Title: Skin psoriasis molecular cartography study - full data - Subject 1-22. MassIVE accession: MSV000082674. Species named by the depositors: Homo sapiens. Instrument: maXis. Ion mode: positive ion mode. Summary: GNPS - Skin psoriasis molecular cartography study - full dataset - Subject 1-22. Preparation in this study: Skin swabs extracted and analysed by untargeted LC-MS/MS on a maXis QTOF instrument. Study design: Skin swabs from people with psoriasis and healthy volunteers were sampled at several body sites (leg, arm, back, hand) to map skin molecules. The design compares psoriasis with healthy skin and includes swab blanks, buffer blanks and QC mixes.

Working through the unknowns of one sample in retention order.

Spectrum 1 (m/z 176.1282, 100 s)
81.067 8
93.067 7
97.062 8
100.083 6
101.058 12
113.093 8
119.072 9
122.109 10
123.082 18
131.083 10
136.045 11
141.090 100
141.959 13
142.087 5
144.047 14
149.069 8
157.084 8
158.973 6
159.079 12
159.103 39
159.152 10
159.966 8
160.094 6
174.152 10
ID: Composition C8H18NO3+; not identified further.

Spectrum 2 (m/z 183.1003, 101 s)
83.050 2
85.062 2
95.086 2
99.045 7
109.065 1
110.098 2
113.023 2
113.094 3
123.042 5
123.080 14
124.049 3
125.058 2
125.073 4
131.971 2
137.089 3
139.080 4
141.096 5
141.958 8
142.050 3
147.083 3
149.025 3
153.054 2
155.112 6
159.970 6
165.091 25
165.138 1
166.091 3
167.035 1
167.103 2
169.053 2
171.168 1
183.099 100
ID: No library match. Formula: undetermined. Neutral losses: H2O to 165.091, C2H4O2 to 123.080. Small ions: 99.045 C5H7O2+, 95.086 C7H11+.

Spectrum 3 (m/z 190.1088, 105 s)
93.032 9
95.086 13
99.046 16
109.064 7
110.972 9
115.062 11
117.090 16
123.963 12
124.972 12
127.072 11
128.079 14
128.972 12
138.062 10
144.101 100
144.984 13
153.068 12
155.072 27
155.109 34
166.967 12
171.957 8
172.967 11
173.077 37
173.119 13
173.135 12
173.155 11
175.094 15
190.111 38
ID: Tentative composition C8H16NO4+. This scan alone may not settle the call. Much of the strong signal is not assigned to this ion.

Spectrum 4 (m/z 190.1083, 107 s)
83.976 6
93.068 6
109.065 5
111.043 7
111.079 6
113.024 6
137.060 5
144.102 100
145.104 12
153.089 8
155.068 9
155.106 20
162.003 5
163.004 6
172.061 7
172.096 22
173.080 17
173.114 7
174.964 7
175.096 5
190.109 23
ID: Tentative composition C8H16NO4+. Likely class: Carboxylic acids and derivatives. Confidence 0.85.
Peaks:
- m/z 109.065 C7H9O+ (CH7NO3 lost)
- m/z 111.043 C6H7O2+ (C2H9NO2 lost)
- m/z 113.024 C5H5O3+ (C3H11NO lost)
- m/z 137.060 C8H9O2+ (2 H2O + NH3 lost)
- m/z 144.102 C7H14NO2+ (CH2O2 lost)
- m/z 172.096 C8H14NO3+ (H2O lost)
- m/z 173.080 C8H13O4+ (NH3 lost)
- m/z 190.109 C8H16NO4+ precursor

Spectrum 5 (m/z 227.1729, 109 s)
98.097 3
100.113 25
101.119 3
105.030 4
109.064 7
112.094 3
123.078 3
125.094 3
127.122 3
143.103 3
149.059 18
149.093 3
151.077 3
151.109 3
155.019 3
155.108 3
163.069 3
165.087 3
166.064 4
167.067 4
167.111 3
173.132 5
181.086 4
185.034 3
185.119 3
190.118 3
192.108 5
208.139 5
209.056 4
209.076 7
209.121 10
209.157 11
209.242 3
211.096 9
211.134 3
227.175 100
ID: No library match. Formula: undetermined. Small ions: 127.122 C7H15N2+, 100.113 C6H14N+.

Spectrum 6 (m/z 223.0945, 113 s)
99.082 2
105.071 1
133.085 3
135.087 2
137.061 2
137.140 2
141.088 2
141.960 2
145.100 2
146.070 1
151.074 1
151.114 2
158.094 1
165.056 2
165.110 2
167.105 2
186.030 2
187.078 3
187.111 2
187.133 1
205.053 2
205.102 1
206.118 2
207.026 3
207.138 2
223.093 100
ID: Tentative composition C10H16NaO4+. This scan alone may not settle the call.

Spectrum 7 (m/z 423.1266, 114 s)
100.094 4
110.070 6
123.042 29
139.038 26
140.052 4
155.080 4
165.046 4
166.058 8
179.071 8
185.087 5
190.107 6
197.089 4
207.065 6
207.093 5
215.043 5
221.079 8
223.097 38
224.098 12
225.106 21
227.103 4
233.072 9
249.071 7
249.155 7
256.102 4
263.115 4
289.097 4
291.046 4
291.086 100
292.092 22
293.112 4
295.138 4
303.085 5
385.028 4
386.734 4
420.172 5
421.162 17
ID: C20H23O10+; most likely C20H22O10 as [M+H]+. No structure assigned. Likely class: Flavonoids. Confidence 0.82.
Peaks:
- m/z 139.038 C7H7O3+
- m/z 179.071 C10H11O3+
- m/z 207.065 C11H11O4+
- m/z 221.079 C12H13O4+
- m/z 223.097 C12H15O4+
- m/z 291.086 C15H15O6+
- m/z 292.092 C15H16O6+•
- m/z 303.085 C16H15O6+
Candidates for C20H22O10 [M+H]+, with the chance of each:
- Oc1ccc(C2Oc3cc(OC4OCC(O)C(O)C4O)cc(O)c3CC2O)cc1O: 21%
- OCC1OC(Oc2cc(O)c3c(c2)OC(c2ccc(O)c(O)c2)C(O)C3)C(O)C1O: 5%
- not listed: 74%

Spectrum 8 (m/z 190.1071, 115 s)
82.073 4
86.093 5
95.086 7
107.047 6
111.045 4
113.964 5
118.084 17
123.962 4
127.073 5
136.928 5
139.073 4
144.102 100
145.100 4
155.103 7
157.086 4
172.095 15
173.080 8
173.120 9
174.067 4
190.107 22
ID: Composition C8H16NO4+; not identified further. Likely class: Carboxylic acids and derivatives. This scan alone may not settle the call. Confidence 0.94.
Peaks:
- m/z 95.086 C7H11+ (CH5NO4 lost)
- m/z 144.102 C7H14NO2+ (CH2O2 lost)
- m/z 173.080 C8H13O4+ (NH3 lost)
- m/z 190.107 C8H16NO4+ precursor

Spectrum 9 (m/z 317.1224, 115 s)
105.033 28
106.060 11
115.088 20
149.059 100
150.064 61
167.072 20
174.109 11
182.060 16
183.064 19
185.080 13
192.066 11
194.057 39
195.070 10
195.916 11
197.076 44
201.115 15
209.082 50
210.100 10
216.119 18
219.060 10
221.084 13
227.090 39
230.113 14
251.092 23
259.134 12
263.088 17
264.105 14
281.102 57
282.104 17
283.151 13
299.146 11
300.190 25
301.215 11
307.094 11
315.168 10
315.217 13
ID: Tentative composition C14H21O8+. This scan alone may not settle the call.

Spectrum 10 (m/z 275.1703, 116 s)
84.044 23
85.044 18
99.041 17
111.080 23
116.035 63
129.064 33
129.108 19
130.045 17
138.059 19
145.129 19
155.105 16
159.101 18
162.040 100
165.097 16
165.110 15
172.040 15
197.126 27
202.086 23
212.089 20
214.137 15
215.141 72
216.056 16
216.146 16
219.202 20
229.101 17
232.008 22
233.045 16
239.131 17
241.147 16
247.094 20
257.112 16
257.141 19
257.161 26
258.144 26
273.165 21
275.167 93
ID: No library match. Formula: undetermined. Neutral losses: NH3 to 258.144. Small ions: 116.035 C4H6NO3+, 84.044 C4H6NO+.

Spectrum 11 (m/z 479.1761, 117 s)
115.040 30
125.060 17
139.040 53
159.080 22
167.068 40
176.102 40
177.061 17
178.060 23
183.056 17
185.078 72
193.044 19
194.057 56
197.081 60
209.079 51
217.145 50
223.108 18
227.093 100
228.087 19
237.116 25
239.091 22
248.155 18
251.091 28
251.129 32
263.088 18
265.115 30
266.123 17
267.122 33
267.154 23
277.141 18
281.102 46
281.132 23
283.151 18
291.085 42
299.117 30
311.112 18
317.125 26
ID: Tentatively COc1cc(OC2OC(COC3OCC(O)C(O)C3O)C(O)C(O)C2O)cc(OC)c1OC or a related isomer (C20H30O13, [M+H]+). Confidence 0.63.
Peaks:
- m/z 115.040 C5H7O3+
- m/z 125.060 C7H9O2+
- m/z 139.040 C7H7O3+
- m/z 159.080 C11H11O+
- m/z 194.057 C10H10O4+•
- m/z 197.081 C10H13O4+
- m/z 209.079 C11H13O4+
- m/z 217.145 C11H21O4+
- m/z 227.093 C11H15O5+
- m/z 239.091 C12H15O5+
- m/z 248.155 C19H20+•
- m/z 251.091 C13H15O5+
- m/z 251.129 C14H19O4+
- m/z 267.122 C14H19O5+
- m/z 281.102 C14H17O6+
- m/z 311.112 C15H19O7+
- m/z 317.125 C14H21O8+
Candidates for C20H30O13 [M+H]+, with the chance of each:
- Kelampayoside A, COc1cc(OC2OC(COC3OCC(O)(CO)C3O)C(O)C(O)C2O)cc(OC)c1OC: 15%
- COc1cc(OC2OC(COC3OCC(O)C(O)C3O)C(O)C(O)C2O)cc(OC)c1OC: 6%
- COc1cc(OC2OC(COC3OC(CO)C(O)C3O)C(O)C(O)C2O)cc(OC)c1OC: 3%
- not listed: 76%

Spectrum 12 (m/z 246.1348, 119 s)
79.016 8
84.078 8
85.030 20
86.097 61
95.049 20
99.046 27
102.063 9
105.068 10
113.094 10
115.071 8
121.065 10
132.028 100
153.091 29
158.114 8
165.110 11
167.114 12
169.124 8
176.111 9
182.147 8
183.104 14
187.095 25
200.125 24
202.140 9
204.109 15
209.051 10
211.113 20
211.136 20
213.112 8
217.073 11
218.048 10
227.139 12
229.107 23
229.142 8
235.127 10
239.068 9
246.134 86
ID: Tentative composition C11H20NO5+. This scan alone may not settle the call.

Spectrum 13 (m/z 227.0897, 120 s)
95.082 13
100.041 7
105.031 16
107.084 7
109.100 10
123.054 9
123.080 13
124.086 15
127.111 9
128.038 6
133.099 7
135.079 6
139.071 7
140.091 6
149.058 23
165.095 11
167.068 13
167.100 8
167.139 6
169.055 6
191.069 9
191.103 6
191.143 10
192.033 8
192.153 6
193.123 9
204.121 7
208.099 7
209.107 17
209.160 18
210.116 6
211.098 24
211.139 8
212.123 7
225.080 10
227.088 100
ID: Tentative composition C9H16NaO5+. Another ion of the same compound would help confirm this.

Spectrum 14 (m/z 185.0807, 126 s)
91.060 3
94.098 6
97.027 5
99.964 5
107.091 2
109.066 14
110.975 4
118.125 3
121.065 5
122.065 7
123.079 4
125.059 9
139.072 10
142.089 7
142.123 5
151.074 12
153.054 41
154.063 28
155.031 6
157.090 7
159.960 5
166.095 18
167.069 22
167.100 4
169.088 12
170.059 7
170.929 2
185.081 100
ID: C9H13O4+; most likely C9H12O4 as [M+H]+. No structure assigned.

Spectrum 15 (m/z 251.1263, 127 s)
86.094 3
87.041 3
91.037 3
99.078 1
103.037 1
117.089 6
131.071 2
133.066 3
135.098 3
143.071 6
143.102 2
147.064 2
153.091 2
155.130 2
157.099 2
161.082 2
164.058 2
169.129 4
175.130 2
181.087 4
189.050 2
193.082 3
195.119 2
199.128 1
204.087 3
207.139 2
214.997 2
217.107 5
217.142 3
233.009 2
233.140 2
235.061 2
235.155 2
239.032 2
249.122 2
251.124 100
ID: Tentative composition C12H20NaO4+. This scan alone may not settle the call.
